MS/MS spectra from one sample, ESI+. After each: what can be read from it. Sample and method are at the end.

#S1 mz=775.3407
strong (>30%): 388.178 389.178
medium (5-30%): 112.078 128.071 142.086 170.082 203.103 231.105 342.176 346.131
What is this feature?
Likely CCCc1cc(=O)oc2cc(C)cc(OCC(=O)N3CCC(C(=O)O)CC3)c12 (C21H25NO6, [2M+H]+). This ion alone may not settle the call. Retention 4.6 min.
Annotated peaks: 112.078: C6H10NO+ | 128.071: C6H10NO2+ from *N1CCC(C(=O)O)CC1 | 142.086: C7H12NO2+ | 170.082: C8H12NO3+ from *CC(=O)N1CCC(C(=O)O)CC1 | 203.103: C8H15N2O4+ | 342.176: C13H28NO9+ | 346.131: C18H20NO6+ from *c1cc(=O)oc2cc(C)cc(OCC(=O)N3CCC(C(=O)O)CC3)c12 | 388.178: C21H26NO6+

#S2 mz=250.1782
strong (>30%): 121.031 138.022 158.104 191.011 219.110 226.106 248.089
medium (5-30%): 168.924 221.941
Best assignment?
Tentative composition C13H25NNaO2+. This ion alone may not settle the call. Much of the strong signal is not assigned to this ion. Retention 4.7 min.

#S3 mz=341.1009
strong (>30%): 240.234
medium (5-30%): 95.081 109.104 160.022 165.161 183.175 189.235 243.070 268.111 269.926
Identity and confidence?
Tentative composition C19H17O6+. A better scan would help confirm this. Much of the strong signal is not assigned to this ion. Retention 4.8 min.

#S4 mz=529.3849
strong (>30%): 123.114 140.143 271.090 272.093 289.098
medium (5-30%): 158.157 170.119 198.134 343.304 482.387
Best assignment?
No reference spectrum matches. No formula scored well. Small ions: 140.143 C9H18N+. Retention 4.8 min.

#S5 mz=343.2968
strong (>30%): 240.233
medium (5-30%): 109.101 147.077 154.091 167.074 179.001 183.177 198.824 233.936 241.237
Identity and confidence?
Tentative composition C19H39N2O3+. Class: Carboxylic acids and derivatives. Retention 4.9 min.
Annotated peaks: 109.101: C8H13+ | 147.077: C5H11N2O3+ (C14H28 lost) | 240.233: C15H30NO+ (C4H9NO2 lost)

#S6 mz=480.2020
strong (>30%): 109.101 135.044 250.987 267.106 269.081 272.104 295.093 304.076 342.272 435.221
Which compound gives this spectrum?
Tentatively COc1ccc(-c2cc(=O)oc3cc(OC(C)C(=O)NCC4CCC(C(=O)O)CC4)ccc23)cc1 (C27H29NO7, [M+H]+). Retention 5.0 min.

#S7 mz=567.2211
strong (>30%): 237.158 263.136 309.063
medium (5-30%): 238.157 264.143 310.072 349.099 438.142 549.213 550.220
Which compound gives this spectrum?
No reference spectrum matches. Candidate ion formulas, none certain: C32H31N4O6+ 0.10. Precursor loses H2O to 549.213. Retention 5.0 min.

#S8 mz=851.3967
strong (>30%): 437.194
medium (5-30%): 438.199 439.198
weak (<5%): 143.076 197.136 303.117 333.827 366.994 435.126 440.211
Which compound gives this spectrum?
Tentative composition C48H60NaO12+. Retention 5.4 min.

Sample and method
Acquired on: maXis
Method: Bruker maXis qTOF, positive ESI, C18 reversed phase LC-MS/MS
Run type: standard
Material: natural product library compound MLS001141389
Project: NIH Natural Products Library
